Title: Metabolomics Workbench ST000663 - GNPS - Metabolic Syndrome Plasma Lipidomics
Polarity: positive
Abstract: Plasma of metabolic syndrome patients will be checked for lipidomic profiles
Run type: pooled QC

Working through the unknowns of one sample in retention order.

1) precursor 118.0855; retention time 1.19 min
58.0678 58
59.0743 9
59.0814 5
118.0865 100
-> Tentative composition C5H12NO2+.

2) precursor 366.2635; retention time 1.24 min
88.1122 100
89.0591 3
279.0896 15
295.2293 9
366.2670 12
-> Low-mass fragments fit 88.1122 C5H14N+. Candidate ion formulas, none certain: C21H36NO4+ (71% of fragment height). Top candidate: [M+H]+ of C21H35NO4.

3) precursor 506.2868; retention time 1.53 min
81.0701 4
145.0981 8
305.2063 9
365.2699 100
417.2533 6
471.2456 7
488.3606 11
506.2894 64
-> Precursor loses C2H8NO4P to 365.2699. Tentative composition C24H45NO8P+. Likely class: Glycerophospholipids.

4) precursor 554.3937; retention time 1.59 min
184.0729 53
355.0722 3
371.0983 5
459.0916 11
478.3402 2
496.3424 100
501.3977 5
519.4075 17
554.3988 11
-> Candidate ion formulas, none certain: C33H52N3O4+ (56% of fragment height).

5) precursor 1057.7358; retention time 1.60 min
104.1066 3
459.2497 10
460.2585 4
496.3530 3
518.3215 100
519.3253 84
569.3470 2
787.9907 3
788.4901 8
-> Tentative composition C58H105O16+. Another ion of the same compound would help confirm this.

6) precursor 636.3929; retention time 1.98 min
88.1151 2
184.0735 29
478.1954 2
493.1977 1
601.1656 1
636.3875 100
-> Candidate ion formulas, none certain: C31H58NO12+ (55% of fragment height).

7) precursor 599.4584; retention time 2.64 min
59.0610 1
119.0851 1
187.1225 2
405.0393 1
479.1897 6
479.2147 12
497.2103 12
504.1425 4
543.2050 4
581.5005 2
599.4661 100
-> Low-mass fragments fit 119.0851 C9H11+, 59.0610 C2H7N2+.

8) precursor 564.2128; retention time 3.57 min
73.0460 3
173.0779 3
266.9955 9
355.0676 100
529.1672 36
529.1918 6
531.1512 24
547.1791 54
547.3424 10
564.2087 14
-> Likely siloxane background ion.

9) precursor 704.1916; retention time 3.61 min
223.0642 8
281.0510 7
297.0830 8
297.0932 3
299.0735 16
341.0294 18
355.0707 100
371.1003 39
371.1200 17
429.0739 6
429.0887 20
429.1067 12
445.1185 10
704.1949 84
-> Likely siloxane background ion.

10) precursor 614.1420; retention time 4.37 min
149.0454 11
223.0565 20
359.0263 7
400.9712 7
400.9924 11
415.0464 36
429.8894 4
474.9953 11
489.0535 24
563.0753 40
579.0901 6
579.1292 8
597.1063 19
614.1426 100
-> Candidate ion formulas, none certain: C22H29N3NaO16+ (79% of fragment height).

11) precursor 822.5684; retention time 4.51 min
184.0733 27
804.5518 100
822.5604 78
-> Likely the lipid PC 38:6;O (C46H80NO9P, [M+H]+).

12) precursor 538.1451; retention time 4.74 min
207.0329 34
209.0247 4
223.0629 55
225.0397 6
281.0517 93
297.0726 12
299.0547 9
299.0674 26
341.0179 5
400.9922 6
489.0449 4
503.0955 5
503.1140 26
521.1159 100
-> Likely siloxane background ion.

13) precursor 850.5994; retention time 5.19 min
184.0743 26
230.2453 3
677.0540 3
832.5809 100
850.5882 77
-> Likely the lipid PC 40:6;O (C48H84NO9P, [M+H]+).

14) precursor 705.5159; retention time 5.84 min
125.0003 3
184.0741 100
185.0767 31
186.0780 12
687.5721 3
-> Candidate ion formulas, none certain: C37H74N2O8P+ (88% of fragment height).

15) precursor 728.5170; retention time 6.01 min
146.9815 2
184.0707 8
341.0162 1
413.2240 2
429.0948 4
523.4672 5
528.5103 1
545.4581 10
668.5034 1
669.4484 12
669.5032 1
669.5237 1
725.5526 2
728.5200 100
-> Likely the lipid PC 30:0 (C38H76NO8P, [M+Na]+).

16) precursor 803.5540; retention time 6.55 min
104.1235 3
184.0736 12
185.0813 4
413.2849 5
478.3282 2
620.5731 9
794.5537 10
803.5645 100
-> A weak lead: PC 34:4;O2, C42H76NO10P, [M+NH4]+.

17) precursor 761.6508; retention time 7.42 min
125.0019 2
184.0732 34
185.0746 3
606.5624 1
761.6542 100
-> Likely formula C43H89N2O6P ([M+H]+, ion C43H90N2O6P+).

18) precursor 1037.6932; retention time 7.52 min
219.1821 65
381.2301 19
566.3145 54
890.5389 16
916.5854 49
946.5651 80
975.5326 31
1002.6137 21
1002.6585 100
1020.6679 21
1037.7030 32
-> Precursor loses NH3 to 1020.6679, H2O + NH3 to 1002.6585.

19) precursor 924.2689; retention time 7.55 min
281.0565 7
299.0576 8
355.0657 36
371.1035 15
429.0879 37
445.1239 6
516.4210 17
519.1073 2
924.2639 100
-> Likely siloxane background ion.

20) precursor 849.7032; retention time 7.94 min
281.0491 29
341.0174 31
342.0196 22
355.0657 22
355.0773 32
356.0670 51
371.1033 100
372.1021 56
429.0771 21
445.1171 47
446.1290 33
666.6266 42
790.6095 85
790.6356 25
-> Tentative composition C47H98N2O8P+.

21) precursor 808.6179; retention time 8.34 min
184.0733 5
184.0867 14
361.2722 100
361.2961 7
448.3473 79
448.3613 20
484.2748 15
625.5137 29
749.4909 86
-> Tentative composition C47H87NO7P+.

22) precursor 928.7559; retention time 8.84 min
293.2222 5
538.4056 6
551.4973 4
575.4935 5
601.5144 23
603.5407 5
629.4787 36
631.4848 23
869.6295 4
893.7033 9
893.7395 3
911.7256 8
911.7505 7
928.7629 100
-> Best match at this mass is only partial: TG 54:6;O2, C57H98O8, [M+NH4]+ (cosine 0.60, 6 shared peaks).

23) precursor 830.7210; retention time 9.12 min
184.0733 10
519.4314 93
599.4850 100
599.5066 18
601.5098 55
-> Tentative composition C52H96NO6+.

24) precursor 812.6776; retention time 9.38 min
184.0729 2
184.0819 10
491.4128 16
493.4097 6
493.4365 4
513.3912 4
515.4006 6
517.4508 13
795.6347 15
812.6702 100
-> Tentative composition C51H90NO6+. A better scan would help confirm this.

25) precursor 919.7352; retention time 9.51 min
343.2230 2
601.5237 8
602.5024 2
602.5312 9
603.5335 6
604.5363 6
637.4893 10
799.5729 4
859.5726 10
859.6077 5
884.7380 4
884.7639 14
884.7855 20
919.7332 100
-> Composition C57H100NaO7+; not identified further. Another ion of the same compound would help confirm this.

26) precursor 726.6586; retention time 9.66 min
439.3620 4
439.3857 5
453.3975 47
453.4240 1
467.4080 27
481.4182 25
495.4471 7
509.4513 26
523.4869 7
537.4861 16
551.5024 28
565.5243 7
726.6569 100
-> Composition C44H88NO6+; not identified further. A better scan would help confirm this.

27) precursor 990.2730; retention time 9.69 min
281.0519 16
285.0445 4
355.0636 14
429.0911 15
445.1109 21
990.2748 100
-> Likely siloxane background ion. A better scan would help confirm this.

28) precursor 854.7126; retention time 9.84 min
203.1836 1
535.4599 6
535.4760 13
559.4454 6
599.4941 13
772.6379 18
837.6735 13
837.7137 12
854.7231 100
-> Tentative composition C54H94NO6+. What was isolated is the M+2 isotope of that ion.

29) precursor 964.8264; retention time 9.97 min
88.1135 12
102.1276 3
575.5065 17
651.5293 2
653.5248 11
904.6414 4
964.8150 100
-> Tentative composition C62H110NO6+. A better scan would help confirm this.
